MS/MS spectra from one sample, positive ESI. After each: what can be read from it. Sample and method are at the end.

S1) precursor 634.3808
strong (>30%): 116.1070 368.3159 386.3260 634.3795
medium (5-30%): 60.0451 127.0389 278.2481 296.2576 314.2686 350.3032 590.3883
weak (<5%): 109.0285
Candidate ion formulas, none certain: C31H56NO12+, score 0.55. Under C31H56NO12+: fragment formulas: 590.3883 C30H56NO10+, 386.3260 C22H44NO4+, 368.3159 C22H42NO3+, 314.2686 C18H36NO3+, 296.2576 C18H34NO2+, 278.2481 C18H32NO+, 127.0389 C6H7O3+, 109.0285 C6H5O2+. RT 348 s.

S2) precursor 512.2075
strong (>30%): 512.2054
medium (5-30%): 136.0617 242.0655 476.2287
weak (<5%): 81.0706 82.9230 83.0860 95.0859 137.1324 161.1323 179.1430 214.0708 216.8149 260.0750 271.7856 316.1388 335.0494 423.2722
Small ions: 161.1323 C12H17+, 137.1324 C10H17+, 95.0859 C7H11+, 83.0860 C6H11+, 81.0706 C6H9+. RT 362 s.

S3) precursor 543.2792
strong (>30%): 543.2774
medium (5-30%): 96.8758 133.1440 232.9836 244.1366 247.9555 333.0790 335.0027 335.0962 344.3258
Ion formula probably C25H44NaO11+. This scan alone may not settle the call. RT 350 s.

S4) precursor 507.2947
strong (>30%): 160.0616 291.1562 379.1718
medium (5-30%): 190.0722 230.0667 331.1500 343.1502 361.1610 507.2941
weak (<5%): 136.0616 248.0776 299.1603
Ion C26H44NaO8+, likely [M+Na]+ of C26H44O8; structure open. This scan alone may not settle the call. RT 354 s.
Peak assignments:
  507.2941 = C26H44NaO8+ (precursor)
  379.1718 = C18H28NaO7+
  361.1610 = C18H26NaO6+
  291.1562 = C15H24NaO4+

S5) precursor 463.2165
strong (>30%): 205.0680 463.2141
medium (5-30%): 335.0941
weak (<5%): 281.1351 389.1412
Candidate ion formulas, none certain: C25H35O6S+, score 0.09. RT 340 s.

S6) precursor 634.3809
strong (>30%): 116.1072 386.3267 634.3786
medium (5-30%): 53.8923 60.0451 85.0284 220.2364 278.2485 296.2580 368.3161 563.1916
Small ions: 116.1072 C6H14NO+, 85.0284 C4H5O2+, 60.0451 C2H6NO+. Candidate ion formulas, none certain: C31H56NO12+, score 0.50. RT 349 s.

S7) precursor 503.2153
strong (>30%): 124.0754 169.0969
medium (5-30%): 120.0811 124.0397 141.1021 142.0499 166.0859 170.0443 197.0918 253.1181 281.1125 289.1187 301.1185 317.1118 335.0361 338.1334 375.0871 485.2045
Small ions: 142.0499 C6H8NO3+, 124.0397 C6H6NO2+, 120.0811 C8H10N+. RT 361 s.

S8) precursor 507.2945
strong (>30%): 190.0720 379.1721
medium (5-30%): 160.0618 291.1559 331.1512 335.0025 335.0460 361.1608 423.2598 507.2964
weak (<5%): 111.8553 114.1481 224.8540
Ion C26H44NaO8+, likely [M+Na]+ of C26H44O8; structure open. This scan alone may not settle the call. RT 355 s.
Peak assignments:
  507.2964 = C26H44NaO8+ (precursor)
  379.1721 = C18H28NaO7+
  361.1608 = C18H26NaO6+
  331.1512 = C17H24NaO5+
  291.1559 = C15H24NaO4+

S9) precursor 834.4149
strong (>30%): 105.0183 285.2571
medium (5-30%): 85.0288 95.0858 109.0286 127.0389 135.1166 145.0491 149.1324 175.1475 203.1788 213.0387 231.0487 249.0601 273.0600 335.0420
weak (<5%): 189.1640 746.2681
Ion C39H64NO18+, likely [M+NH4]+ of C39H60O18; structure open. RT 355 s.
Peak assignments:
  285.2571 = C21H33+
  273.0600 = C11H13O8+
  249.0601 = C9H13O8+
  213.0387 = C9H9O6+
  203.1788 = C15H23+
  189.1640 = C14H21+
  175.1475 = C13H19+
  149.1324 = C11H17+
  145.0491 = C6H9O4+
  135.1166 = C10H15+
  127.0389 = C6H7O3+
  109.0286 = C6H5O2+
  105.0183 = C3H5O4+
  95.0858 = C7H11+
  85.0288 = C4H5O2+

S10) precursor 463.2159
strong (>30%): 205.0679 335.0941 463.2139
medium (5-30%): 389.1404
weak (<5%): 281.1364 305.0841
Candidate ion formulas, none certain: C19H36NaO11+, score 0.10. RT 349 s.

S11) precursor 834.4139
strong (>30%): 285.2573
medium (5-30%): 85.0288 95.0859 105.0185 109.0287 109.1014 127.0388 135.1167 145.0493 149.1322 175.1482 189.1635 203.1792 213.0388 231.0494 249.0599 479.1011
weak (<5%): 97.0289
Ion C39H64NO18+, likely [M+NH4]+ of C39H60O18; structure open. Likely class: Steroids and steroid derivatives. RT 356 s.
Peak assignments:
  285.2573 = C21H33+
  249.0599 = C9H13O8+
  231.0494 = C9H11O7+
  213.0388 = C9H9O6+
  203.1792 = C15H23+
  189.1635 = C14H21+
  175.1482 = C13H19+
  149.1322 = C11H17+
  145.0493 = C6H9O4+
  135.1167 = C10H15+
  127.0388 = C6H7O3+
  109.1014 = C8H13+
  109.0287 = C6H5O2+
  105.0185 = C3H5O4+
  97.0289 = C5H5O2+
  95.0859 = C7H11+
  85.0288 = C4H5O2+

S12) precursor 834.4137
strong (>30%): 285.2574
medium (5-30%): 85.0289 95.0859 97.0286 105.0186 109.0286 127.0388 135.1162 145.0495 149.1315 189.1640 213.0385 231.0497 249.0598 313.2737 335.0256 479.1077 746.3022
Ion C39H64NO18+, likely [M+NH4]+ of C39H60O18; structure open. Likely class: Steroids and steroid derivatives. RT 358 s.
Peak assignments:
  335.0256 = C11H11O12+
  313.2737 = C19H37O3+
  285.2574 = C21H33+
  249.0598 = C9H13O8+
  231.0497 = C9H11O7+
  189.1640 = C14H21+
  145.0495 = C6H9O4+
  135.1162 = C10H15+
  127.0388 = C6H7O3+
  109.0286 = C6H5O2+
  105.0186 = C3H5O4+
  97.0286 = C5H5O2+
  95.0859 = C7H11+
  85.0289 = C4H5O2+

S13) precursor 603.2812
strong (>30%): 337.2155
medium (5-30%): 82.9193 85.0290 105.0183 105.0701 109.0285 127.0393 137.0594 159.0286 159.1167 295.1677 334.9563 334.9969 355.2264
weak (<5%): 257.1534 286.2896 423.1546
Ion formula probably C32H43O11+. RT 337 s.
Peak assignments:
  355.2264 = C23H31O3+
  337.2155 = C23H29O2+
  257.1534 = C17H21O2+
  159.1167 = C12H15+
  159.0286 = C6H7O5+
  137.0594 = C8H9O2+
  127.0393 = C6H7O3+
  109.0285 = C6H5O2+
  105.0701 = C8H9+
  105.0183 = C3H5O4+
  85.0290 = C4H5O2+

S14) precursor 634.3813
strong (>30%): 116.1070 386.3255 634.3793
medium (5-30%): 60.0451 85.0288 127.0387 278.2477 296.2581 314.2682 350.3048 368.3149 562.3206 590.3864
Small ions: 85.0288 C4H5O2+, 60.0451 C2H6NO+. Candidate ion formulas, none certain: C31H56NO12+, score 0.24. RT 347 s.

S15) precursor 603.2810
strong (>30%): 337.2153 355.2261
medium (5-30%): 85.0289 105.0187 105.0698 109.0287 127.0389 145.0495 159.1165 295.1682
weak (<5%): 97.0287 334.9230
Ion formula probably C32H43O11+. RT 337 s.
Peak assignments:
  355.2261 = C23H31O3+
  337.2153 = C23H29O2+
  295.1682 = C20H23O2+
  159.1165 = C12H15+
  145.0495 = C6H9O4+
  127.0389 = C6H7O3+
  109.0287 = C6H5O2+
  105.0698 = C8H9+
  105.0187 = C3H5O4+
  97.0287 = C5H5O2+
  85.0289 = C4H5O2+

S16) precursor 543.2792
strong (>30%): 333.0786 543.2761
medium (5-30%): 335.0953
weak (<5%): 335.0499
Ion formula probably C25H44NaO11+. RT 348 s.
Peak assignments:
  543.2761 = C25H44NaO11+ (precursor)
  335.0953 = C11H20NaO10+
  333.0786 = C11H18NaO10+

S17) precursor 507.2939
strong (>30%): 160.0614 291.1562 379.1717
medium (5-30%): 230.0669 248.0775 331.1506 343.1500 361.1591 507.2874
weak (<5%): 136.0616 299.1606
Ion C26H44NaO8+, likely [M+Na]+ of C26H44O8; structure open. Likely class: Prenol lipids. This scan alone may not settle the call. RT 347 s.
Peak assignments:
  507.2874 = C26H44NaO8+ (precursor)
  379.1717 = C18H28NaO7+
  331.1506 = C17H24NaO5+
  299.1606 = C17H24NaO3+
  291.1562 = C15H24NaO4+

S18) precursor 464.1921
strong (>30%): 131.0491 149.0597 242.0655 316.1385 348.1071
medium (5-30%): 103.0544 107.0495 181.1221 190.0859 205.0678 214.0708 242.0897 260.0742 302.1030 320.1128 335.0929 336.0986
Small ions: 107.0495 C7H7O+, 103.0544 C8H7+. RT 349 s.

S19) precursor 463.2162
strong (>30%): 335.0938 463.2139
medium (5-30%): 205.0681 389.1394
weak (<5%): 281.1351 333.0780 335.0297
Candidate ion formulas, none certain: C19H36NaO11+, score 0.09. RT 348 s.

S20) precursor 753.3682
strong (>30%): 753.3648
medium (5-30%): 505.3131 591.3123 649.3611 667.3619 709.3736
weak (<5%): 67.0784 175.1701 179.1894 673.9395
Ion formula C36H58NaO15+; adduct and structure open. Another ion of the same compound would help confirm this. RT 345 s.

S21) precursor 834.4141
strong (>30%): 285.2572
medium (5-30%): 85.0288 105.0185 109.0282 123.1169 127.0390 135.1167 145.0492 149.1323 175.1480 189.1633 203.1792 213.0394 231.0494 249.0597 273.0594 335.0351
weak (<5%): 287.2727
Ion C39H64NO18+, likely [M+NH4]+ of C39H60O18; structure open. Likely class: Steroids and steroid derivatives. RT 356 s.
Peak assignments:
  287.2727 = C21H35+
  285.2572 = C21H33+
  273.0594 = C11H13O8+
  249.0597 = C9H13O8+
  231.0494 = C9H11O7+
  213.0394 = C9H9O6+
  203.1792 = C15H23+
  189.1633 = C14H21+
  175.1480 = C13H19+
  149.1323 = C11H17+
  145.0492 = C6H9O4+
  135.1167 = C10H15+
  127.0390 = C6H7O3+
  123.1169 = C9H15+
  109.0282 = C6H5O2+
  105.0185 = C3H5O4+
  85.0288 = C4H5O2+

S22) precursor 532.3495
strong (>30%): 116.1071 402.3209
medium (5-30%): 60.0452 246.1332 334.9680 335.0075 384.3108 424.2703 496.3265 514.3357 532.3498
Small ions: 116.1071 C6H14NO+, 60.0452 C2H6NO+. RT 336 s.

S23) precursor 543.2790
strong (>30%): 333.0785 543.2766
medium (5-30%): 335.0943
Ion formula probably C25H44NaO11+. RT 348 s.
Peak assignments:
  543.2766 = C25H44NaO11+ (precursor)
  335.0943 = C11H20NaO10+
  333.0785 = C11H18NaO10+

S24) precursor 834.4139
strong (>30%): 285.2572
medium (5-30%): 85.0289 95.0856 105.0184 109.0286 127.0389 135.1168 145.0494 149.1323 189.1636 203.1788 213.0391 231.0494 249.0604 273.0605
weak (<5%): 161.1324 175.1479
Ion C39H64NO18+, likely [M+NH4]+ of C39H60O18; structure open. Likely class: Steroids and steroid derivatives. RT 355 s.
Peak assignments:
  285.2572 = C21H33+
  273.0605 = C11H13O8+
  249.0604 = C9H13O8+
  231.0494 = C9H11O7+
  213.0391 = C9H9O6+
  203.1788 = C15H23+
  189.1636 = C14H21+
  175.1479 = C13H19+
  161.1324 = C12H17+
  149.1323 = C11H17+
  145.0494 = C6H9O4+
  135.1168 = C10H15+
  127.0389 = C6H7O3+
  109.0286 = C6H5O2+
  105.0184 = C3H5O4+
  95.0856 = C7H11+
  85.0289 = C4H5O2+

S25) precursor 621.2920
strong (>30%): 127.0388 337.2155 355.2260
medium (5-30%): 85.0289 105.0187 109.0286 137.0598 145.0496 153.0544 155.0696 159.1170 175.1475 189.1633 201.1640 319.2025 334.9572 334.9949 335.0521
Ion C32H45O12+, likely [M+H]+ of C32H44O12; structure open. RT 337 s.
Peak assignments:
  355.2260 = C23H31O3+
  337.2155 = C23H29O2+
  201.1640 = C15H21+
  189.1633 = C14H21+
  175.1475 = C13H19+
  159.1170 = C12H15+
  155.0696 = C8H11O3+
  153.0544 = C8H9O3+
  145.0496 = C6H9O4+
  137.0598 = C8H9O2+
  127.0388 = C6H7O3+
  109.0286 = C6H5O2+
  105.0187 = C3H5O4+
  85.0289 = C4H5O2+

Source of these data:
Sample origin: Euonymus atropurpureus
Acquired on: Orbitrap Fusion
Material: leaf
Setting: botanical garden, adult live plants
Study: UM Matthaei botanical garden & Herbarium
